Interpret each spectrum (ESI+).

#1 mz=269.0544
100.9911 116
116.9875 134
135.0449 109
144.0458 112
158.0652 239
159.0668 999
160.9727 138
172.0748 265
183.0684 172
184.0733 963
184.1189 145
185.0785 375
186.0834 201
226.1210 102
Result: Not annotated. It comes off at 6.5 min.

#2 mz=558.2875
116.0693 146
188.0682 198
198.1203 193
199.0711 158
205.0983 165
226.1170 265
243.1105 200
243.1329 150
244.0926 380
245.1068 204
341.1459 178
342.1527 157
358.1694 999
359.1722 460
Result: Ion C23H40N7O9+, likely [M+H]+ of C23H39N7O9; structure open. This scan alone may not settle the call. It comes off at 2.5 min.
Possible structures for C23H39N7O9 [M+H]+ (probability): 0.12 CC(C)CC(NC(=O)C(N)CO)C(=O)N1CCCC1C(=O)NC(CCC(N)=O)C(=O)NC(CC(N)=O)C(=O)O; 0.06 CCC(C)C(NC(=O)C(N)CO)C(=O)N1CCCC1C(=O)NC(CCC(N)=O)C(=O)NC(CC(N)=O)C(=O)O (in silico); 0.82 something else

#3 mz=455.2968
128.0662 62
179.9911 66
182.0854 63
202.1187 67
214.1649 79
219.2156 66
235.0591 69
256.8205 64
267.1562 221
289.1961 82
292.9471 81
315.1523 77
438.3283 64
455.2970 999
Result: Tentative composition C23H44NaO7+. This scan alone may not settle the call. It comes off at 7.5 min.

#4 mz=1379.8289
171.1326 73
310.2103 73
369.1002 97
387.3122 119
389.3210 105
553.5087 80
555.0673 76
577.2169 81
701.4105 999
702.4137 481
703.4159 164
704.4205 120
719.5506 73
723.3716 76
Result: Tentative composition C68H124NaO26+. This ion alone may not settle the call. Some main peaks are unassigned, so the spectrum may be mixed. It comes off at 7.6 min.

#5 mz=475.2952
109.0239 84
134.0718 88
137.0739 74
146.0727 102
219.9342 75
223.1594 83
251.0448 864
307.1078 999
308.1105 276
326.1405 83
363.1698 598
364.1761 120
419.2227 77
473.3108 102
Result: Ion C28H44O4P+, likely [M+H]+ of C28H43O4P; structure open. This scan alone may not settle the call. It comes off at 8.4 min.
Possible structures for C28H43O4P [M+H]+ (probability): 0.24 CC(C)(C)CC(C)(C)c1ccc(OP(=O)(O)Oc2ccc(C(C)(C)CC(C)(C)C)cc2)cc1; 0.19 bis(4-tert-butylphenyl) 2-ethylhexyl phosphate, CCCCC(CC)COP(=O)(Oc1ccc(C(C)(C)C)cc1)Oc1ccc(C(C)(C)C)cc1; 0.03 bis(2,4-ditert-butylphenyl) hydrogen phosphate, CC(C)(C)c1ccc(OP(=O)(O)Oc2ccc(C(C)(C)C)cc2C(C)(C)C)c(C(C)(C)C)c1; 0.03 bis(4-octylphenyl) hydrogen phosphate, CCCCCCCCc1ccc(OP(=O)(O)Oc2ccc(CCCCCCCC)cc2)cc1; 0.51 something else

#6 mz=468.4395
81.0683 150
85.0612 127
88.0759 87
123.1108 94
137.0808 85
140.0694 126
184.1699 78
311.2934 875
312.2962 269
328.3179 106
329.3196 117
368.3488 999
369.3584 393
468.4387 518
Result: Tentative composition C29H58NO3+. It comes off at 8.4 min.
Possible structures for C29H57NO3 [M+H]+ (probability): 0.10 CCCCCCCCCCCCCCCCCC(=O)OCCN1C(C)(C)CC(O)CC1(C)C; 0.90 something else

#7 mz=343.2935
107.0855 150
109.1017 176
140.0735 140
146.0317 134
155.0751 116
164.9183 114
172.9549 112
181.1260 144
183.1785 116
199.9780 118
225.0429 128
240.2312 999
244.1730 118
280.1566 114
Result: Tentative composition C19H39N2O3+. Some main peaks are unassigned, so the spectrum may be mixed. It comes off at 5.5 min.

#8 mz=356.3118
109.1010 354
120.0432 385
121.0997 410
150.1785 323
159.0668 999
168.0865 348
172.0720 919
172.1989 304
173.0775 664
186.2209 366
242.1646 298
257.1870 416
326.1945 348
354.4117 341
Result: By mass alone: 109.1010 C8H13+. It comes off at 8.7 min.

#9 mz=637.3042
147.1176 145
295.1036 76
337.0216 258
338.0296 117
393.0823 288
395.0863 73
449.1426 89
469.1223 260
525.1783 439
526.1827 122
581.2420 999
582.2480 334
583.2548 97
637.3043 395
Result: Precursor loses C4H8 to 581.2420. Tentative composition C23H46N6NaO13+. This scan alone may not settle the call. It comes off at 8.7 min.

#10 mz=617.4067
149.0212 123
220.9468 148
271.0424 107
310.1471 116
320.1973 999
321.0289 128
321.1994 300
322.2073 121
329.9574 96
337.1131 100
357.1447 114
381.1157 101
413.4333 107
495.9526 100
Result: [2M+Na]+ of C20H27NO; a weak lead is CCCCCCCCC=CCc1cc(=O)c2ccccc2[nH]1 or something close to it. Likely class: Quinolines and derivatives. This ion alone may not settle the call. It comes off at 6.6 min.

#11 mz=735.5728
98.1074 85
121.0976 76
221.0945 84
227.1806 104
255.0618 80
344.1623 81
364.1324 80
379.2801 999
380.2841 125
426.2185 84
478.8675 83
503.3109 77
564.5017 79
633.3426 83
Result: Tentative composition C42H80NaO8+. This scan alone may not settle the call. It comes off at 8.6 min.

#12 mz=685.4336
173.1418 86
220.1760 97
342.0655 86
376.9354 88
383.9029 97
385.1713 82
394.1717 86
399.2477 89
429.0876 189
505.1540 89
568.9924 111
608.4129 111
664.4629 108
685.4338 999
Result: Composition C42H63NaO4P+; not identified further. This ion alone may not settle the call. It comes off at 7.7 min.

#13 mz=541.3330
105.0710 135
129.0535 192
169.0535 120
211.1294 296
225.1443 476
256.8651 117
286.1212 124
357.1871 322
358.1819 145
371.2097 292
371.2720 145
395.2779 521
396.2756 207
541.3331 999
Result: Tentative composition C27H50NaO9+. This scan alone may not settle the call. It comes off at 7.7 min.

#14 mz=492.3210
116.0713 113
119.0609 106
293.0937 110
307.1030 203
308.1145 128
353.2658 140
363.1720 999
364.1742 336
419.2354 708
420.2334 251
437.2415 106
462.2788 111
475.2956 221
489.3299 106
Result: Precursor loses NH3 to 475.2956. Tentative composition C28H47NO4P+. This ion alone may not settle the call. It comes off at 8.4 min.

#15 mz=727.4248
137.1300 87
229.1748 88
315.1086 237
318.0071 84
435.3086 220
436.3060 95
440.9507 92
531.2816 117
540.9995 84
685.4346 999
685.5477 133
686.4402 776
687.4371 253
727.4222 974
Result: Tentative composition C36H64NaO13+. This scan alone may not settle the call. Some main peaks are unassigned, so the spectrum may be mixed. It comes off at 8.0 min.

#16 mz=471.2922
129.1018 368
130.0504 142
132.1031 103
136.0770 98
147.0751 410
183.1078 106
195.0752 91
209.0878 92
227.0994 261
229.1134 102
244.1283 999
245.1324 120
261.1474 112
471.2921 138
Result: Ion C21H39N6O6+, likely [M+H]+ of C21H38N6O6; structure open. This scan alone may not settle the call. It comes off at 0.6 min.
Possible structures for C21H38N6O6 [M+H]+ (probability): 0.13 CC(C)C(NC(=O)C(N)CCCCN)C(=O)N1CCCC1C(=O)NC(CCC(N)=O)C(=O)O (in silico); 0.87 something else

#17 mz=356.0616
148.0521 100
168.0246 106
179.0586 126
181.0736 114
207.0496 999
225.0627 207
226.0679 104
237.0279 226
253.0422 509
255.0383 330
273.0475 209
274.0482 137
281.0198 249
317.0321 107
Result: Ranked ion formulas (unconfirmed): C11H16N3NaO7P+ 0.13. It comes off at 4.8 min.

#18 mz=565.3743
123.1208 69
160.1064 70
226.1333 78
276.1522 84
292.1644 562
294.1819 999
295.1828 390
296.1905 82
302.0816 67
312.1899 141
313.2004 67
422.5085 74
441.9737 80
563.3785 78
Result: Tentative composition C36H50N2NaO2+. This ion alone may not settle the call. It comes off at 6.3 min.

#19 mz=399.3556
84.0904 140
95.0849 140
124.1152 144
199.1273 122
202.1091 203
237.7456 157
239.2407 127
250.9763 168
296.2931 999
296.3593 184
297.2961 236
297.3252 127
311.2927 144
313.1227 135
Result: Tentative composition C23H47N2O3+. Some main peaks are unassigned, so the spectrum may be mixed. It comes off at 6.7 min.

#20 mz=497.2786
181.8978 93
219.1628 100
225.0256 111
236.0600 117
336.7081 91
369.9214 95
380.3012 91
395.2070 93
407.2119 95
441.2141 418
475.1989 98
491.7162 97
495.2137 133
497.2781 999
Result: Precursor loses C4H8 to 441.2141. Composition C28H43NaO4P+; not identified further. This ion alone may not settle the call. It comes off at 8.4 min.

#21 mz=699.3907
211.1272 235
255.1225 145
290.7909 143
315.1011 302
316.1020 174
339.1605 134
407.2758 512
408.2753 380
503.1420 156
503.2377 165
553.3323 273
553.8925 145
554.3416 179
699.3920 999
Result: Precursor loses C6H10O4 to 553.3323. Composition C34H60NaO13+; not identified further. This scan alone may not settle the call. It comes off at 7.3 min.

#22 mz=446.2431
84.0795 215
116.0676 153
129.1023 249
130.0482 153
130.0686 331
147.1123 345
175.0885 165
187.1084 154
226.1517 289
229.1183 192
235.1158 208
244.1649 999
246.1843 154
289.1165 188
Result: Ion C19H36N5O5S+, likely [M+H]+ of C19H35N5O5S; structure open. Likely class: Polypeptides. This scan alone may not settle the call. It comes off at 0.5 min.
Possible structures for C19H35N5O5S [M+H]+ (probability): 0.19 CSCCC(N)C(=O)NC(C)C(=O)N1CCCC1C(=O)NC(CCCCN)C(=O)O (in silico); 0.81 something else

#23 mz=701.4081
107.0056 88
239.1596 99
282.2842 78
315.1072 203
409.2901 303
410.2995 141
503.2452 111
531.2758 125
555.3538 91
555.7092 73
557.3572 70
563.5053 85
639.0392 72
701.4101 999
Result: Tentative composition C42H63KO4P+. This ion alone may not settle the call. It comes off at 7.6 min.

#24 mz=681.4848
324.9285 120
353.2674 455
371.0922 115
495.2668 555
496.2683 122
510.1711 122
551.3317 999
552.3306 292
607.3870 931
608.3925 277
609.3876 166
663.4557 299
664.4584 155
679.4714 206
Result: Precursor loses NH3 to 664.4584. Tentative composition C42H67NO4P+. What was isolated is the M+1 isotope of that ion. It comes off at 8.4 min.

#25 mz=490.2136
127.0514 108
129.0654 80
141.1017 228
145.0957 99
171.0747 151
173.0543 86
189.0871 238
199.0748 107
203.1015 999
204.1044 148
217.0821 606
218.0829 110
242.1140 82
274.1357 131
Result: Tentative composition C19H32N5O10+. It comes off at 0.8 min.

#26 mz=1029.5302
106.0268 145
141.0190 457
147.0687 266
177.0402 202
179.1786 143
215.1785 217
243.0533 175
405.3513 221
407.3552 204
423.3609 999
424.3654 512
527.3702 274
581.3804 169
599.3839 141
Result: [M+H]+ of C51H80O21; a weak lead is 3-(4'O-Malonyl)Rha(1-2)Gal(1-2)GluA-Soyasaponenol B( NMR), CC1OC(OC2C(OC3C(OC4CCC5(C)C(CCC6(C)C5CC=C5C7CC(C)(C)CC(O)C7(C)CCC56C)C4(C)CO)OC(C(=O)O)C(O)C3O)OC(CO)C(O)C2O)C(O)C(O)C1OC(=O)CC(=O)O or something close to it. It comes off at 5.4 min.
Possible structures for C51H80O21 [M+H]+ (probability): 0.21 3-(4'O-Malonyl)Rha(1-2)Gal(1-2)GluA-Soyasaponenol B( NMR), CC1OC(OC2C(OC3C(OC4CCC5(C)C(CCC6(C)C5CC=C5C7CC(C)(C)CC(O)C7(C)CCC56C)C4(C)CO)OC(C(=O)O)C(O)C3O)OC(CO)C(O)C2O)C(O)C(O)C1OC(=O)CC(=O)O; 0.18 Pisumsaponin I, CC1OC(OC2C(OC3C(OC4CCC5(C)C(CCC6(C)C5CC=C5C7CC(C)(C)CC(OC(=O)CC(=O)O)C7(C)CCC56C)C4(C)CO)OC(C(=O)O)C(O)C3O)OC(CO)C(O)C2O)C(O)C(O)C1O; 0.61 something else

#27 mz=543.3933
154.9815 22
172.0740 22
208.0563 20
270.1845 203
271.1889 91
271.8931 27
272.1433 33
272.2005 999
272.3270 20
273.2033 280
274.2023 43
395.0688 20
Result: Tentative composition C36H51N2O2+. It comes off at 6.3 min.

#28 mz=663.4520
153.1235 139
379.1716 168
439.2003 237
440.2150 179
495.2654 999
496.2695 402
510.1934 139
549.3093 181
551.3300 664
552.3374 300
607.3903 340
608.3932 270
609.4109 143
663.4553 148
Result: Precursor loses C4H8 to 607.3903. [M+H]+ of C42H63O4P; a weak lead is Tris(2,4-di-tert-butylphenyl)phosphate, CC(C)(C)c1ccc(OP(=O)(Oc2ccc(C(C)(C)C)cc2C(C)(C)C)Oc2ccc(C(C)(C)C)cc2C(C)(C)C)c(C(C)(C)C)c1 or something close to it. Likely class: Organic phosphoric acids and derivatives. It comes off at 7.5 min.
Possible structures for C42H63O4P [M+H]+ (probability): 0.43 Tris(2,4-di-tert-butylphenyl)phosphate, CC(C)(C)c1ccc(OP(=O)(Oc2ccc(C(C)(C)C)cc2C(C)(C)C)Oc2ccc(C(C)(C)C)cc2C(C)(C)C)c(C(C)(C)C)c1; 0.05 tris(2,6-ditert-butylphenyl) phosphate, CC(C)(C)c1cccc(C(C)(C)C)c1OP(=O)(Oc1c(C(C)(C)C)cccc1C(C)(C)C)Oc1c(C(C)(C)C)cccc1C(C)(C)C; 0.52 something else

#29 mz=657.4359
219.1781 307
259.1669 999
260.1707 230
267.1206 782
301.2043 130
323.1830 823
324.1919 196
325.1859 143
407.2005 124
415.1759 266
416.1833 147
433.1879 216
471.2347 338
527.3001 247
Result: Ion C39H61O8+, likely [M+H]+ of C39H60O8; structure open. It comes off at 8.6 min.
Possible structures for C39H60O8 [M+H]+ (probability): 0.45 CC(C)(C)c1cc(CCC(=O)OCC(CO)(CO)COC(=O)CCc2cc(C(C)(C)C)c(O)c(C(C)(C)C)c2)cc(C(C)(C)C)c1O; 0.06 CC(C)(C)c1cc(CCC(=O)OCC(C)(COC(=O)CCc2cc(C(C)(C)C)c(O)c(C(C)(C)C)c2)C(O)O)cc(C(C)(C)C)c1O; 0.04 CC(C)(C)c1cc(CCC(=O)OCOCCCOCOC(=O)CCc2cc(C(C)(C)C)c(O)c(C(C)(C)C)c2)cc(C(C)(C)C)c1O; 0.45 something else

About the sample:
Species: Pseudomonas aeruginosa
Acquired on: maXis
Preparation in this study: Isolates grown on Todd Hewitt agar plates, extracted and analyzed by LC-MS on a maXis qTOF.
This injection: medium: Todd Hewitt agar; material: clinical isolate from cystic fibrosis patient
Data set: CF Strains Todd Hewitt Agar
Repository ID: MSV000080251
